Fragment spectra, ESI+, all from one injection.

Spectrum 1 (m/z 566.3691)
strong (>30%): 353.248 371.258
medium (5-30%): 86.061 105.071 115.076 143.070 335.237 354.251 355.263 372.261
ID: Ion C31H52NO8+, likely [M+NH4]+ of C31H48O8; structure open. It comes off at 752 s.
Peak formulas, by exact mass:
- m/z 105.071 C8H9+
- m/z 115.076 C6H11O2+
- m/z 355.263 C24H35O2+
- m/z 371.258 C24H35O3+ (C7H17NO5 lost)
Chance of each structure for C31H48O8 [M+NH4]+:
- CC(CCC(=O)O)C1CCC2C3C(=O)CC4CC(OC(=O)CCCCCC(=O)O)CCC4(C)C3CC(O)C12C (in silico): 16%
- CC(=O)OC1CC2CC(=O)CC(O)C2(C)C2CC(OC(C)=O)C3(C)C(C(C)CCC(=O)OC(C)C)CCC3C12: 4%
- not listed: 80%

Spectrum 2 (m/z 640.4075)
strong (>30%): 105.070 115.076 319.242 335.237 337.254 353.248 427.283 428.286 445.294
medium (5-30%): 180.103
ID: Small ions: 105.070 C8H9+. It comes off at 740 s.

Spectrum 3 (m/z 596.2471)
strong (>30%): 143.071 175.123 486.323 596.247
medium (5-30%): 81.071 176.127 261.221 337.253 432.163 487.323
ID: Small ions: 81.071 C6H9+. It comes off at 739 s.

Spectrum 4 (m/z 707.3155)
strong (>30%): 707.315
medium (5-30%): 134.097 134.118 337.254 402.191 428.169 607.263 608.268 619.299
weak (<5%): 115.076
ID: Small ions: 134.118 C6H16NO2+, 134.097 C9H12N+. It comes off at 751 s.

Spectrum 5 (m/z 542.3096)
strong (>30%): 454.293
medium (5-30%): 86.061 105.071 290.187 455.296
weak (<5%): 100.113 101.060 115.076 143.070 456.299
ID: Tentative composition C29H45NNaO7+. This ion alone may not settle the call. It comes off at 743 s.
Peak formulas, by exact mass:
- m/z 86.061 C4H8NO+
- m/z 100.113 C6H14N+
- m/z 101.060 C5H9O2+
- m/z 105.071 C8H9+
- m/z 454.293 C26H41NNaO4+ (C3H4O3 lost)

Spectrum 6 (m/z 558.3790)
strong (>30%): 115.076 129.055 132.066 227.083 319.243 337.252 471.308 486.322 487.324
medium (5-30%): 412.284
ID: Small ions: 132.066 C5H10NO3+. It comes off at 752 s.

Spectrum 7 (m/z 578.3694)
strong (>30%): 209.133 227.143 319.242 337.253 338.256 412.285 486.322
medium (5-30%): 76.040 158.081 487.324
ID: Ion C32H52NO8+, likely [M+H]+ of C32H51NO8; structure open. It comes off at 750 s.
Peak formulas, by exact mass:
- m/z 76.040 C2H6NO2+
- m/z 158.081 C7H12NO3+
- m/z 209.133 C16H17+
- m/z 227.143 C16H19O+
- m/z 337.253 C24H33O+
- m/z 412.285 C26H38NO3+ (C6H14O5 lost)
- m/z 486.322 C29H44NO5+ (C3H8O3 lost)

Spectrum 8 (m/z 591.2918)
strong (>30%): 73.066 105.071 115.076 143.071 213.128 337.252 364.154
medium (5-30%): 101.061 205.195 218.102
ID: Small ions: 105.071 C8H9+, 101.061 C5H9O2+, 73.066 C4H9O+. It comes off at 750 s.

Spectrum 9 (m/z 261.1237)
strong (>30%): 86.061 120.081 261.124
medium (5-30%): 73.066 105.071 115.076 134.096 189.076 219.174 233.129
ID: Tentative composition C14H17N2O3+. Likely class: Carboxylic acids and derivatives. It comes off at 740 s.
Peak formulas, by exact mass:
- m/z 73.066 C4H9O+ (C10H8N2O2 lost)
- m/z 86.061 C4H8NO+ (C10H9NO2 lost)
- m/z 105.071 C8H9+ (C6H8N2O3 lost)
- m/z 115.076 C6H11O2+ (C8H6N2O lost)
- m/z 120.081 C8H10N+ (C6H7NO3 lost)
- m/z 134.096 C9H12N+ (C5H5NO3 lost)
- m/z 233.129 C13H17N2O2+ (CO lost)
- m/z 261.124 C14H17N2O3+ (precursor)

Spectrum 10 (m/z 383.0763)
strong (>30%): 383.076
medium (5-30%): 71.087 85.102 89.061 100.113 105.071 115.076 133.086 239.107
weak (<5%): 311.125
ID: Small ions: 105.071 C8H9+, 100.113 C6H14N+, 89.061 C4H9O2+, 85.102 C6H13+, 71.087 C5H11+. Possible markers: 89.061 (polyethylene glycol unit). It comes off at 754 s.

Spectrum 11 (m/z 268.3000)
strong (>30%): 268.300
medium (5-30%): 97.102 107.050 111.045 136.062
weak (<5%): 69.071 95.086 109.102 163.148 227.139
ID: Ion C18H38N+, likely [M+H]+ of C18H37N; structure open. It comes off at 743 s.

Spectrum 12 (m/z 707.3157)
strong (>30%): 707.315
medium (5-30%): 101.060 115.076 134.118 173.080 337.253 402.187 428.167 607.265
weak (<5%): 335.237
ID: Small ions: 134.118 C6H16NO2+. It comes off at 740 s.

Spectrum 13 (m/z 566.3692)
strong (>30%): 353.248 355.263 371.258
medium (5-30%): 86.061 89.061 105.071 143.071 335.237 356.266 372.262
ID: Ion C31H52NO8+, likely [M+NH4]+ of C31H48O8; structure open. It comes off at 741 s.
Peak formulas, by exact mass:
- m/z 105.071 C8H9+
- m/z 355.263 C24H35O2+
- m/z 371.258 C24H35O3+ (C7H17NO5 lost)
Chance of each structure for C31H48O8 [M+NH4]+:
- CC(CCC(=O)O)C1CCC2C3C(=O)CC4CC(OC(=O)CCCCCC(=O)O)CCC4(C)C3CC(O)C12C (in silico): 16%
- CC(=O)OC1CC2CC(=O)CC(O)C2(C)C2CC(OC(C)=O)C3(C)C(C(C)CCC(=O)OC(C)C)CCC3C12: 4%
- not listed: 80%

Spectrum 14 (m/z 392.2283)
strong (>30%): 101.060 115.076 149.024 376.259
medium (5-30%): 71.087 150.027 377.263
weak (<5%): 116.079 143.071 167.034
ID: Ion C18H34NO8+, likely [M+NH4]+ of C18H30O8; structure open. It comes off at 746 s.
Peak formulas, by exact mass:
- m/z 71.087 C5H11+
- m/z 101.060 C5H9O2+
- m/z 115.076 C6H11O2+
- m/z 149.024 C8H5O3+
- m/z 167.034 C8H7O4+

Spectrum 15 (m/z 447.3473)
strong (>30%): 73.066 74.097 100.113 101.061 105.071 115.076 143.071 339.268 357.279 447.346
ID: Tentative composition C28H47O4+. Likely class: Steroids and steroid derivatives. It comes off at 744 s.
Peak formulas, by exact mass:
- m/z 73.066 C4H9O+
- m/z 101.061 C5H9O2+
- m/z 105.071 C8H9+
- m/z 115.076 C6H11O2+
- m/z 357.279 C24H37O2+ (C4H10O2 lost)
- m/z 447.346 C28H47O4+ (precursor)

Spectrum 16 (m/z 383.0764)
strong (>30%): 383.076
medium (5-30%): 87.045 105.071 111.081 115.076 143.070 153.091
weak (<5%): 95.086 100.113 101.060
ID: Small ions: 105.071 C8H9+, 101.060 C5H9O2+, 100.113 C6H14N+, 95.086 C7H11+, 87.045 C4H7O2+. It comes off at 743 s.

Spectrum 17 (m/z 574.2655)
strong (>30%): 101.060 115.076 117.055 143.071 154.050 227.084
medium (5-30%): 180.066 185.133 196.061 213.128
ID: Ion C30H40NO10+, likely [M+H]+ of C30H39NO10; structure open. A better scan would help confirm this. It comes off at 746 s.
Peak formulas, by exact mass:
- m/z 101.060 C5H9O2+
- m/z 115.076 C6H11O2+
- m/z 117.055 C5H9O3+
- m/z 154.050 C7H8NO3+
- m/z 180.066 C9H10NO3+
- m/z 185.133 C14H17+
- m/z 196.061 C9H10NO4+
- m/z 213.128 C15H17O+

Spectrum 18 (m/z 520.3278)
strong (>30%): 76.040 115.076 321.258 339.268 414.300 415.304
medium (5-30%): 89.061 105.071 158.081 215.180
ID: Ion C29H46NO7+, likely [M+H]+ of C29H45NO7; structure open. It comes off at 746 s.
Peak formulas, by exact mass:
- m/z 76.040 C2H6NO2+
- m/z 105.071 C8H9+
- m/z 115.076 C6H11O2+
- m/z 158.081 C7H12NO3+
- m/z 215.180 C16H23+
- m/z 321.258 C24H33+ (C5H13NO7 lost)
- m/z 339.268 C24H35O+ (C5H11NO6 lost)
- m/z 414.300 C26H40NO3+ (C3H6O4 lost)
Chance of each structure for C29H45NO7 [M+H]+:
- CC(=O)C(=O)OC1CCC2(C)C(CCC3C2CC(O)C2(C)C(C(C)CCC(=O)NCC(=O)O)CCC32)C1 (in silico): 10%
- not listed: 90%

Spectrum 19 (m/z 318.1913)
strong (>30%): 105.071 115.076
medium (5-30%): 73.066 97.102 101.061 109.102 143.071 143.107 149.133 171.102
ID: Ion C15H28NO6+, likely [M+NH4]+ of C15H24O6; structure open. It comes off at 745 s.
Peak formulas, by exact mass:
- m/z 73.066 C4H9O+
- m/z 97.102 C7H13+
- m/z 101.061 C5H9O2+
- m/z 105.071 C8H9+
- m/z 109.102 C8H13+
- m/z 115.076 C6H11O2+
- m/z 143.107 C8H15O2+ (C7H13NO4 lost)
- m/z 149.133 C11H17+ (C4H11NO6 lost)
- m/z 171.102 C9H15O3+ (C6H13NO3 lost)

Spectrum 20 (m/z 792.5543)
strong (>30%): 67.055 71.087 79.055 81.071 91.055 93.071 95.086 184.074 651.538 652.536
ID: Tentative composition C45H79NO8P+. Likely class: Glycerophospholipids. It comes off at 747 s.
Peak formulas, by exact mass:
- m/z 67.055 C5H7+
- m/z 71.087 C5H11+
- m/z 79.055 C6H7+
- m/z 81.071 C6H9+
- m/z 91.055 C7H7+
- m/z 93.071 C7H9+
- m/z 95.086 C7H11+
- m/z 184.074 C5H15NO4P+
- m/z 651.538 C43H71O4+ (C2H8NO4P lost)
- m/z 652.536 C42H70NO4+ (C3H9O4P lost)

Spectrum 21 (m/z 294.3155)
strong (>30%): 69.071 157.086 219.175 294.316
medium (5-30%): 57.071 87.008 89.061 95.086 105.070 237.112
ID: Small ions: 95.086 C7H11+, 89.061 C4H9O2+, 87.008 C3H3O3+, 69.071 C5H9+, 57.071 C4H9+. Possible markers: 89.061 (polyethylene glycol unit). It comes off at 759 s.

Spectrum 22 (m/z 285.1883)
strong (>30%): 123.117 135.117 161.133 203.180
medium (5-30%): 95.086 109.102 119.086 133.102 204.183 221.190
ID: Candidate ion formulas, none certain: C16H29O2S+, score 0.21. Small ions: 135.117 C10H15+, 123.117 C9H15+, 109.102 C8H13+, 95.086 C7H11+. It comes off at 752 s.

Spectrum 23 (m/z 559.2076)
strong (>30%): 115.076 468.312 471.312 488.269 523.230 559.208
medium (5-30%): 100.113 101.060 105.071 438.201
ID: Small ions: 105.071 C8H9+, 101.060 C5H9O2+, 100.113 C6H14N+. It comes off at 742 s.

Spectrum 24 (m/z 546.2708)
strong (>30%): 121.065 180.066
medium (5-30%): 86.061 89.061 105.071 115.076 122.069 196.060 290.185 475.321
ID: Ion C29H40NO9+, likely [M+H]+ of C29H39NO9; structure open. A better scan would help confirm this. It comes off at 742 s.
Peak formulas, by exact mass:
- m/z 86.061 C4H8NO+
- m/z 89.061 C4H9O2+
- m/z 105.071 C8H9+
- m/z 115.076 C6H11O2+
- m/z 121.065 C8H9O+
- m/z 180.066 C9H10NO3+
- m/z 196.060 C9H10NO4+

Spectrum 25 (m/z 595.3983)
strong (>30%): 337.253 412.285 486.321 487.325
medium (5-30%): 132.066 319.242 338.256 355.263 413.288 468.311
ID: Ion C32H55N2O8+, likely [M+NH4]+ of C32H51NO8; structure open. It comes off at 753 s.
Peak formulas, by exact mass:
- m/z 132.066 C5H10NO3+
- m/z 319.242 C24H31+
- m/z 355.263 C24H35O2+
- m/z 412.285 C23H40O6+•
- m/z 468.311 C29H42NO4+ (C3H13NO4 lost)
- m/z 486.321 C29H44NO5+ (C3H11NO3 lost)

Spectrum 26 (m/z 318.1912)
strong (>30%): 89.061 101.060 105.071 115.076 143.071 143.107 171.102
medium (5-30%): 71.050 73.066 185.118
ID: Ion C15H28NO6+, likely [M+NH4]+ of C15H24O6; structure open. It comes off at 756 s.
Peak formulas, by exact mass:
- m/z 71.050 C4H7O+
- m/z 73.066 C4H9O+
- m/z 89.061 C4H9O2+
- m/z 101.060 C5H9O2+
- m/z 105.071 C8H9+
- m/z 115.076 C6H11O2+
- m/z 143.107 C8H15O2+ (C7H13NO4 lost)
- m/z 171.102 C9H15O3+ (C6H13NO3 lost)
- m/z 185.118 C10H17O3+ (C5H11NO3 lost)

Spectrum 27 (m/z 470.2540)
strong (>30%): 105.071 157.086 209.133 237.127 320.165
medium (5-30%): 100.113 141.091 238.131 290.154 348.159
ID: Tentative composition C27H36NO6+. This spectrum alone may not be enough to confirm it. It comes off at 753 s.
Peak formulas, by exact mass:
- m/z 100.113 C6H14N+
- m/z 105.071 C8H9+
- m/z 141.091 C8H13O2+
- m/z 157.086 C8H13O3+
- m/z 209.133 C16H17+
- m/z 237.127 C17H17O+
- m/z 290.154 C20H20NO+ (C7H16O5 lost)
- m/z 320.165 C21H22NO2+ (C6H14O4 lost)
- m/z 348.159 C19H24O6+•

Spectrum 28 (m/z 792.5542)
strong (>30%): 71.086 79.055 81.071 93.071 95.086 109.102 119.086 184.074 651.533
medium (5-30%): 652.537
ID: Tentative composition C45H79NO8P+. It comes off at 759 s.
Peak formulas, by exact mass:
- m/z 71.086 C5H11+
- m/z 79.055 C6H7+
- m/z 81.071 C6H9+
- m/z 93.071 C7H9+
- m/z 95.086 C7H11+
- m/z 109.102 C8H13+
- m/z 119.086 C9H11+
- m/z 184.074 C5H15NO4P+

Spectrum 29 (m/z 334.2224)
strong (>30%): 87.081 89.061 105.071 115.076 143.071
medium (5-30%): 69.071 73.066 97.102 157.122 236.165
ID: Tentative composition C16H32NO6+. It comes off at 759 s.
Peak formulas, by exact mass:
- m/z 69.071 C5H9+
- m/z 73.066 C4H9O+
- m/z 87.081 C5H11O+
- m/z 89.061 C4H9O2+
- m/z 97.102 C7H13+
- m/z 105.071 C8H9+
- m/z 115.076 C6H11O2+
- m/z 157.122 C9H17O2+ (C7H15NO4 lost)
- m/z 236.165 C14H22NO2+ (C2H10O4 lost)

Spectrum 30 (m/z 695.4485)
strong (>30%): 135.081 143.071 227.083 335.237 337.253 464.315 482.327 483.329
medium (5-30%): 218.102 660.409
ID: No annotation. It comes off at 744 s.

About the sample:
Organism or sample type: Fusarium fujikuroi
Mass spectrometer: Q Exactive
Study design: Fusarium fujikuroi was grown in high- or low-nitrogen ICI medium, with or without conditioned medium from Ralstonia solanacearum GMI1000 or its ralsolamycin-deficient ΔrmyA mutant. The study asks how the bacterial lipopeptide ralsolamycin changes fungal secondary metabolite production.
Treatment: conditioned medium of R. solanacearum ΔrmyA mutant (no ralsolamycin)
Medium: high-nitrogen ICI medium (60 mM NH4NO3)
Material: culture extract
Title: Fusarium
Keywords: Co-Culture 10% ICI 100% ICI
MassIVE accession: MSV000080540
